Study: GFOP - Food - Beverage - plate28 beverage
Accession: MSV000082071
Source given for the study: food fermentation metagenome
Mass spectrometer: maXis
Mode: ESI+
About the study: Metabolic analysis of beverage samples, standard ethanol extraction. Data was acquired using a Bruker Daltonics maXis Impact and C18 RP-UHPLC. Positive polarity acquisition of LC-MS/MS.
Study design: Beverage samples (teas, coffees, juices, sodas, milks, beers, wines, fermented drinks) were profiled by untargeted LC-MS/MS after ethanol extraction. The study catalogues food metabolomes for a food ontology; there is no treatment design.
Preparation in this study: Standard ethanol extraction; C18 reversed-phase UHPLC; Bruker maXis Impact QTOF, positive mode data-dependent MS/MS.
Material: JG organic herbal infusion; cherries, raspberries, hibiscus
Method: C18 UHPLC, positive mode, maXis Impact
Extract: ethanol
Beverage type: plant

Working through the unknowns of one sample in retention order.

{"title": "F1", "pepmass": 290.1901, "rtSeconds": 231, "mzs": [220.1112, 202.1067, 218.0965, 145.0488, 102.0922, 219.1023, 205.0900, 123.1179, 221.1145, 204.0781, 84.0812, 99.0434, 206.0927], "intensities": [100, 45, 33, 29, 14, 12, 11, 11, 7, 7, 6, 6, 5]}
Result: Ion formula probably C21H24N+. Estimated probability 0.70.
Annotated peaks: 220.1112: C16H14N+ (C5H10 lost) | 218.0965: C16H12N+ (C5H12 lost) | 84.0812: C5H10N+

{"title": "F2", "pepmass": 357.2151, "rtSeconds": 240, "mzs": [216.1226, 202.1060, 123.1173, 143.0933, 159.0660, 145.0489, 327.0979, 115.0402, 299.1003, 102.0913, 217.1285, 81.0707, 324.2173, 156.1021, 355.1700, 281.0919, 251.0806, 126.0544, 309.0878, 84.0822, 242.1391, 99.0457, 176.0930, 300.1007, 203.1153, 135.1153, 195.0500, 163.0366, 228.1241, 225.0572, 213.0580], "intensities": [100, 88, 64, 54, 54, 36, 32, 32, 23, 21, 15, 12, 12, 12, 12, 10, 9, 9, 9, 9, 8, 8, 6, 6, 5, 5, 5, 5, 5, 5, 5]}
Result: Reads as magnesium adduct ion (MgC17H34N2O2Cl+). Estimated probability 0.51.

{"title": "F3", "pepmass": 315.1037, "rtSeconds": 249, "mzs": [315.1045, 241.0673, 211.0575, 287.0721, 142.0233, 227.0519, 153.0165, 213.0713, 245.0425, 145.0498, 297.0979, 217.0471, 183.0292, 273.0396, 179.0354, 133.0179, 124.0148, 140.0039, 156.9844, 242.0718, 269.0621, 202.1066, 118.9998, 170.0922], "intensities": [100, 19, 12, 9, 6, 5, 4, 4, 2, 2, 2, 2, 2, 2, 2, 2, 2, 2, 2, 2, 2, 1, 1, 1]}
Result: Ion formula probably C12H20NaO8+. Another ion of the same compound would help confirm this. Estimated probability 0.53.
Annotated peaks: 315.1045: C12H20NaO8+ precursor | 269.0621: C10H14NaO7+ (C2H6O lost) | 241.0673: C9H14NaO6+ (C3H6O2 lost) | 227.0519: C8H12NaO6+ (C4H8O2 lost) | 211.0575: C8H12NaO5+ (C4H8O3 lost) | 153.0165: C5H6NaO4+ (C7H14O4 lost) | 145.0498: C6H9O4+ (C6H11NaO4 lost)

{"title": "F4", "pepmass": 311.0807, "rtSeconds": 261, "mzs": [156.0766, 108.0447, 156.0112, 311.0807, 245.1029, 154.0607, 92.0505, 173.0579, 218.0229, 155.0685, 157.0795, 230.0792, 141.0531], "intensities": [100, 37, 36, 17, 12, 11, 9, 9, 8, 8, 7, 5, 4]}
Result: [M+H]+ of C12H14N4O4S, probably Sulfadimethoxine, COc1cc(NS(=O)(=O)c2ccc(N)cc2)nc(OC)n1. Estimated probability 0.79.
Chance of each structure for C12H14N4O4S [M+H]+: Sulfadimethoxine, COc1cc(NS(=O)(=O)c2ccc(N)cc2)nc(OC)n1: 0.79 | sulphamoprine, COc1cc(OC)nc(NS(=O)(=O)c2ccc(N)cc2)n1: 0.09 | Sulfadoxine, COc1ncnc(NS(=O)(=O)c2ccc(N)cc2)c1OC: 0.05 | something else: 0.07
Annotated peaks: 311.0807: C12H15N4O4S+ precursor | 245.1029: C12H13N4O2+ (H2O2S lost) | 218.0229: C6H8N3O4S+ from *S(=O)(=O)Nc1cc(OC)nc(OC)n1 | 156.0766: C6H10N3O2+ from *Nc1cc(OC)nc(OC)n1 | 156.0112: C6H6NO2S+ from *S(=O)(=O)c1ccc(N)cc1 | 154.0607: C6H8N3O2+ from *Nc1cc(OC)nc(OC)n1 | 108.0447: C6H6NO+

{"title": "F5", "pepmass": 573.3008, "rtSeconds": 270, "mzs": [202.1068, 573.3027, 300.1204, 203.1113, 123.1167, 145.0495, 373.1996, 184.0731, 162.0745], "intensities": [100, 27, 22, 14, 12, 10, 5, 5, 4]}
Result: Small ions: 145.0495 C6H9O4+, 123.1167 C9H15+.

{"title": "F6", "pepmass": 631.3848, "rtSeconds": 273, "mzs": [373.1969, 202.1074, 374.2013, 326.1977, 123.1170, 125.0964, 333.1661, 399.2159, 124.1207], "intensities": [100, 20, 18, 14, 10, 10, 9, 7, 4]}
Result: Small ions: 125.0964 C8H13O+, 123.1170 C9H15+.

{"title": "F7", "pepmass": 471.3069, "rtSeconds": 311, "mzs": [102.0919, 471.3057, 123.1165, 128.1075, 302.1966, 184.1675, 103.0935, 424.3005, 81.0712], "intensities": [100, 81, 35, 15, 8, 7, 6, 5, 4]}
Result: C24H43N2O7+; most likely C24H42N2O7 as [M+H]+. No structure assigned. Estimated probability 0.80.
Annotated peaks: 471.3057: C24H43N2O7+ precursor | 302.1966: C15H28NO5+ (C9H15NO2 lost) | 128.1075: C7H14NO+ | 123.1165: C9H15+ | 102.0919: C5H12NO+

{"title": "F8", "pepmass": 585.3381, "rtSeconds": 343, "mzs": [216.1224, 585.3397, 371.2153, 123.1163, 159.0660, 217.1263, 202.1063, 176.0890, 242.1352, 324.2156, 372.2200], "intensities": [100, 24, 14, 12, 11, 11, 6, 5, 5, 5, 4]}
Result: Small ions: 159.0660 C8H7N4+, 123.1163 C9H15+.

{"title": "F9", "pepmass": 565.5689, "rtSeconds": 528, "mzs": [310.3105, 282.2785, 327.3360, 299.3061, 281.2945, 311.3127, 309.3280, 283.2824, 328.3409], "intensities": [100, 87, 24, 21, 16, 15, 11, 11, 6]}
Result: Tentatively N-[2-(hexadecanoylamino)ethyl]octadecanamide, CCCCCCCCCCCCCCCCCC(=O)NCCNC(=O)CCCCCCCCCCCCCCC or a related isomer (C36H72N2O2, [M+H]+). Estimated probability 0.52.
Chance of each structure for C36H72N2O2 [M+H]+: N-[2-(hexadecanoylamino)ethyl]octadecanamide, CCCCCCCCCCCCCCCCCC(=O)NCCNC(=O)CCCCCCCCCCCCCCC: 0.52 | something else: 0.48
Annotated peaks: 327.3360: C20H43N2O+ | 310.3105: C20H40NO+ | 299.3061: C18H39N2O+ | 282.2785: C18H36NO+ | 281.2945: C18H37N2+

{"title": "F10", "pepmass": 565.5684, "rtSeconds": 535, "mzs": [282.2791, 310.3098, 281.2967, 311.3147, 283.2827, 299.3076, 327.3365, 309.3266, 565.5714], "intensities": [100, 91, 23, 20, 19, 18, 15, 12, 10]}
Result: Tentatively N-[2-(hexadecanoylamino)ethyl]octadecanamide, CCCCCCCCCCCCCCCCCC(=O)NCCNC(=O)CCCCCCCCCCCCCCC or a related isomer (C36H72N2O2, [M+H]+). Class: Fatty Acyls. Estimated probability 0.52.
Chance of each structure for C36H72N2O2 [M+H]+: N-[2-(hexadecanoylamino)ethyl]octadecanamide, CCCCCCCCCCCCCCCCCC(=O)NCCNC(=O)CCCCCCCCCCCCCCC: 0.52 | something else: 0.48
Annotated peaks: 565.5714: C36H73N2O2+ precursor | 327.3365: C20H43N2O+ | 310.3098: C20H40NO+ | 309.3266: C20H41N2+ | 282.2791: C18H36NO+

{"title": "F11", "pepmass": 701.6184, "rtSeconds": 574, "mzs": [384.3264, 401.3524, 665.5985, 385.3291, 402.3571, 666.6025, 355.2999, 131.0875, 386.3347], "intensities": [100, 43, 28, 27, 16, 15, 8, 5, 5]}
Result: Ion formula probably C44H81N2O4+. Estimated probability 0.67.
Chance of each structure for C44H80N2O4 [M+H]+: CCCCCCC(O)CCCCCCCCCCC(=O)NCc1cccc(CNC(=O)CCCCCCCCCCC(O)CCCCCC)c1: 0.28 | CCCCCCC(O)CCCCCCCCCCC(=O)NCc1ccc(CNC(=O)CCCCCCCCCCC(O)CCCCCC)cc1: 0.17 | CCCCCCCC(O)CCCCCCCCCC(=O)NCc1cccc(CNC(=O)CCCCCCCCCC(O)CCCCCCC)c1: 0.03 | something else: 0.52
Annotated peaks: 665.5985: C44H77N2O2+ (2 H2O lost) | 401.3524: C26H45N2O+ | 384.3264: C26H42NO+ | 355.2999: C25H39O+

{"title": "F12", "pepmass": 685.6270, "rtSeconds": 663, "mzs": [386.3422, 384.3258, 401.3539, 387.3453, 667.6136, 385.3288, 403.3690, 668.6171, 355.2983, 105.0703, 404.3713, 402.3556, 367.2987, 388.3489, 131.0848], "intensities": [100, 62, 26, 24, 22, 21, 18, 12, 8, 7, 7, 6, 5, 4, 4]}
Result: Ion formula probably C44H81N2O3+. Estimated probability 0.59.
Chance of each structure for C44H80N2O3 [M+H]+: CCCCCCCCCCCCCCCCCC(=O)NCc1cccc(CNC(=O)CCCCCCCCCCC(O)CCCCCC)c1: 0.26 | something else: 0.74
Annotated peaks: 667.6136: C44H79N2O2+ (H2O lost) | 403.3690: C26H47N2O+ | 386.3422: C26H44NO+ | 384.3258: C26H42NO+ | 367.2987: C26H39O+ | 355.2983: C25H39O+ | 131.0848: C10H11+ | 105.0703: C8H9+

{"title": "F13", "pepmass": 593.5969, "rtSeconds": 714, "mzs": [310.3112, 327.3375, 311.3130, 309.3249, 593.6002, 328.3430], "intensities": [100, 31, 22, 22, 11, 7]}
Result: Likely CCCCCCCCCCCCCCCCCC(=O)NCCNC(=O)CCCCCCCCCCCCCCCCC or a close isomer (C38H76N2O2, [M+H]+). Estimated probability 0.75.
Chance of each structure for C38H76N2O2 [M+H]+: CCCCCCCCCCCCCCCCCC(=O)NCCNC(=O)CCCCCCCCCCCCCCCCC: 0.75 | something else: 0.25
Annotated peaks: 593.6002: C38H77N2O2+ precursor | 327.3375: C20H43N2O+ | 310.3112: C20H40NO+

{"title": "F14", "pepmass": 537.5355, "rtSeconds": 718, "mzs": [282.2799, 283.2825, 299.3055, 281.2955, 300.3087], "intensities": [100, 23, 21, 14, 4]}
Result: Tentatively N-[2-(hexadecanoylamino)ethyl]hexadecanamide, CCCCCCCCCCCCCCCC(=O)NCCNC(=O)CCCCCCCCCCCCCCC or a related isomer (C34H68N2O2, [M+H]+). Estimated probability 0.68.
Chance of each structure for C34H68N2O2 [M+H]+: N-[2-(hexadecanoylamino)ethyl]hexadecanamide, CCCCCCCCCCCCCCCC(=O)NCCNC(=O)CCCCCCCCCCCCCCC: 0.68 | something else: 0.32
Annotated peaks: 299.3055: C18H39N2O+ | 282.2799: C18H36NO+ | 281.2955: C18H37N2+

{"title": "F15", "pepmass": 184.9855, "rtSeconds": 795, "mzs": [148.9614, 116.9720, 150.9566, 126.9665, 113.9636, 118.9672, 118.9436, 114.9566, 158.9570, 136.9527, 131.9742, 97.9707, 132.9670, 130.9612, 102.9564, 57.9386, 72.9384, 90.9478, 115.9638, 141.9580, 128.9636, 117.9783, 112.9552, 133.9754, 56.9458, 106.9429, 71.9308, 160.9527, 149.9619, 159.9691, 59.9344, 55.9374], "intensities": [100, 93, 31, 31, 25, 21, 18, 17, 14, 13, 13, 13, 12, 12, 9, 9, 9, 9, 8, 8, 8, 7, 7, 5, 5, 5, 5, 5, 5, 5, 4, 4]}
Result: Likely inorganic or metal-containing ion. Estimated probability 0.80.
